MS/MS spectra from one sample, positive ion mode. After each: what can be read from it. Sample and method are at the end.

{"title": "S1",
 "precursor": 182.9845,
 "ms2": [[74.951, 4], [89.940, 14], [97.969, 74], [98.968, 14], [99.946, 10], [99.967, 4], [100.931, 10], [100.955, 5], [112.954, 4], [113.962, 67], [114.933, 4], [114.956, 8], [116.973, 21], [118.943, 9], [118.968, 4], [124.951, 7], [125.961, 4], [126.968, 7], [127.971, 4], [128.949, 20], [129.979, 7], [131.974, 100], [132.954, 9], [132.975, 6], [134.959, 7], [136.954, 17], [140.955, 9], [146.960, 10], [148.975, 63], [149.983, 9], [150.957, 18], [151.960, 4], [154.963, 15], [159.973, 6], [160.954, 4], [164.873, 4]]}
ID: Reads as inorganic or metal-containing ion. Confidence 0.80. Observed at 748 s.

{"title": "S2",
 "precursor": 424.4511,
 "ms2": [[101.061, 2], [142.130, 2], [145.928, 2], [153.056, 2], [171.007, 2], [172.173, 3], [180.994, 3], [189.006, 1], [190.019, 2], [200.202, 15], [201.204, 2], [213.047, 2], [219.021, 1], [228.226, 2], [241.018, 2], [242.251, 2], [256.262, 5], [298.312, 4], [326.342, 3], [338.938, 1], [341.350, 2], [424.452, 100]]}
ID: Ion formula C28H58NO+; adduct and structure open. Observed at 647 s.

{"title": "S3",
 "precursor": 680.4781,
 "ms2": [[119.084, 3], [218.090, 3], [251.047, 6, "C12H12O4P+"], [311.091, 2], [327.075, 2], [383.131, 3], [384.148, 3], [439.204, 30, "C26H32O4P+"], [440.203, 4], [495.267, 100], [496.271, 28], [497.270, 9], [533.447, 3], [551.330, 91], [551.405, 4], [552.336, 35], [553.334, 8], [554.341, 3], [569.375, 3], [607.391, 82, "C38H56O4P+"], [608.395, 29], [609.405, 7, "C38H58O4P+"], [663.453, 34, "C42H64O4P+"], [664.458, 17, "C42H65O4P+•"], [665.470, 4]]}
ID: Best ion formula, uncertain: C42H67NO4P+. Confidence 0.86. Observed at 668 s.

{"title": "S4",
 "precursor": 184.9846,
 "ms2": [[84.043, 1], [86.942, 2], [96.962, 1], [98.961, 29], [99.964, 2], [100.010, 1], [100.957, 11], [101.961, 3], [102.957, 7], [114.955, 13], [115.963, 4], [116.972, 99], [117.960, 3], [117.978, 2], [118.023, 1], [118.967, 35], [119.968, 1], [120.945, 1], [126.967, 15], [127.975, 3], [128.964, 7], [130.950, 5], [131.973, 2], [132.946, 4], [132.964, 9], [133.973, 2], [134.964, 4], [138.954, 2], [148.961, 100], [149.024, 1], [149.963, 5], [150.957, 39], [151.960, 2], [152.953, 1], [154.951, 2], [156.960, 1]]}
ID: Reads as inorganic or metal-containing ion. Confidence 0.80. Observed at 732 s.

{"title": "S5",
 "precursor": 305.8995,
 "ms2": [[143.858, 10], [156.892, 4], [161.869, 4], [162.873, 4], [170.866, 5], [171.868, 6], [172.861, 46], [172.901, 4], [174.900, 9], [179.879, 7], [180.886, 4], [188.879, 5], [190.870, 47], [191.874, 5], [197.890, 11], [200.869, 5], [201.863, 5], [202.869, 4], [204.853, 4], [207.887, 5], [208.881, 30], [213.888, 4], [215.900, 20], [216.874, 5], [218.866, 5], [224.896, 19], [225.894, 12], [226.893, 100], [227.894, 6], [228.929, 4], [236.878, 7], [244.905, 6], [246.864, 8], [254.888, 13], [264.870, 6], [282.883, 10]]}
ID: Reads as inorganic or metal-containing ion. Confidence 0.80. Observed at 739 s.

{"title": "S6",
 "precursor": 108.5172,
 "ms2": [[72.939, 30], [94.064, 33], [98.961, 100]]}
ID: Reads as inorganic or metal-containing ion. This scan alone may not settle the call. Confidence 0.78. Observed at 733 s.

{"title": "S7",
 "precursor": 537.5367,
 "ms2": [[124.084, 2], [133.974, 4], [140.041, 3], [169.052, 2], [175.017, 3], [177.121, 2], [183.060, 2], [196.975, 2], [199.025, 2], [229.056, 3], [251.004, 2], [255.249, 2], [281.294, 9, "C18H37N2+"], [282.279, 100, "C18H36NO+"], [282.350, 3], [283.284, 18], [299.306, 24], [300.313, 4], [307.155, 3], [341.304, 2], [441.106, 2], [520.519, 2], [521.459, 3]]}
ID: [M+H]+ of C34H68N2O2; a weak lead is N-[2-(hexadecanoylamino)ethyl]hexadecanamide, CCCCCCCCCCCCCCCC(=O)NCCNC(=O)CCCCCCCCCCCCCCC or something close to it. This scan alone may not settle the call. Confidence 0.69. Observed at 675 s.
Chance of each structure for C34H68N2O2 [M+H]+: N-[2-(hexadecanoylamino)ethyl]hexadecanamide, CCCCCCCCCCCCCCCC(=O)NCCNC(=O)CCCCCCCCCCCCCCC, p=69%; not listed, p=31%

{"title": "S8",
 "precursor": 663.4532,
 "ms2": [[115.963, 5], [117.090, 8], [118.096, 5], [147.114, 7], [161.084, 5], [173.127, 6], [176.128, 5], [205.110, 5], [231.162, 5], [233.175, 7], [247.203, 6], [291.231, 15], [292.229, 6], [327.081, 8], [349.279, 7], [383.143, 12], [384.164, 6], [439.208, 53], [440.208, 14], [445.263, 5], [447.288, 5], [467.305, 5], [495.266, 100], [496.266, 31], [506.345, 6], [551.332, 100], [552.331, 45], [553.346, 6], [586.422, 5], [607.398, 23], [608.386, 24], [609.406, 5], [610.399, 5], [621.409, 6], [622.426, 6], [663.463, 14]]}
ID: Ion formula C42H64O4P+; adduct and structure open. This scan alone may not settle the call. Observed at 668 s.

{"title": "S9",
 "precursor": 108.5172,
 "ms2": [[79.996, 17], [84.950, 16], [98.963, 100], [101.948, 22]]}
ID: Reads as inorganic or metal-containing ion. Confidence 0.80. Observed at 732 s.

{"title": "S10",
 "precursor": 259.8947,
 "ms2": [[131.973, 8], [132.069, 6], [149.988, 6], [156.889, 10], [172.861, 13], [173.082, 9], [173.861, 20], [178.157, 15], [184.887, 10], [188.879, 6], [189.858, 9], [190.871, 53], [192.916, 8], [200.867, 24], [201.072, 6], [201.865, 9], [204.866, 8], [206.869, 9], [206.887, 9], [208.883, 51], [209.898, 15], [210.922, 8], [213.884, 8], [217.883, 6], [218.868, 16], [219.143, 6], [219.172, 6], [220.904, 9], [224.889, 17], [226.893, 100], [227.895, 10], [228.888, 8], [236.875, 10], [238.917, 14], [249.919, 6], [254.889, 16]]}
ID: Reads as inorganic or metal-containing ion. Confidence 0.65. Observed at 735 s.

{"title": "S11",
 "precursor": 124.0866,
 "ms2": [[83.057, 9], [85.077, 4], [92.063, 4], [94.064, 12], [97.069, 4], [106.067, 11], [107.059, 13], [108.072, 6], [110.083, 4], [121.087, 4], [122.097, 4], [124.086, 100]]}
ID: Ion formula C6H10N3+; adduct and structure open. Observed at 730 s.

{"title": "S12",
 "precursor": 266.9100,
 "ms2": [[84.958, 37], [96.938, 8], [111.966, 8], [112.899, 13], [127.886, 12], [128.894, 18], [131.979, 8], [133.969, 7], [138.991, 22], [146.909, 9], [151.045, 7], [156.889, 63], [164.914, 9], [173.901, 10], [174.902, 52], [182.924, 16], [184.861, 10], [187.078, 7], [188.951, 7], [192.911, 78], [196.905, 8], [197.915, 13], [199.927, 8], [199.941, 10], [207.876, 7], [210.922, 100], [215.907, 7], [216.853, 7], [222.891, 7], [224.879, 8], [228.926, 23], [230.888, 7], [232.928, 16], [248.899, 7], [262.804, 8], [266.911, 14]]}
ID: Reads as inorganic or metal-containing ion. Confidence 0.65. Observed at 740 s.

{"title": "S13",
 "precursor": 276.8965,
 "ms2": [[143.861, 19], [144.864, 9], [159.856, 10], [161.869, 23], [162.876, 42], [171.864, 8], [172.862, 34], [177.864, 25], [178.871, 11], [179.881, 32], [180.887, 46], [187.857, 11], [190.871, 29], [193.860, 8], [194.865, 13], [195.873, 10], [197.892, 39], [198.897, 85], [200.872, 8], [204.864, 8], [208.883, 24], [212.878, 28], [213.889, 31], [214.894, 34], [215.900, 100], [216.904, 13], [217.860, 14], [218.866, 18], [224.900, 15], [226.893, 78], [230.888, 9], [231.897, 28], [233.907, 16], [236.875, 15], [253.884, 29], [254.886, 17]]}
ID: Reads as inorganic or metal-containing ion. Confidence 0.80. Observed at 745 s.

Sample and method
Species: Homo sapiens
Acquired on: maXis
Study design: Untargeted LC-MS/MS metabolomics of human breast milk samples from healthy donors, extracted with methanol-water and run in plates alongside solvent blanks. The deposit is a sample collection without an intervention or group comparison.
Sample metadata: method: positive ESI, C18 RP-UPLC, maXis Impact, 5 uL injection; extract: methanol-water (4:1); material: breast milk; clinical group: healthy
Keywords: breast milk, GNPS, SEED CMI
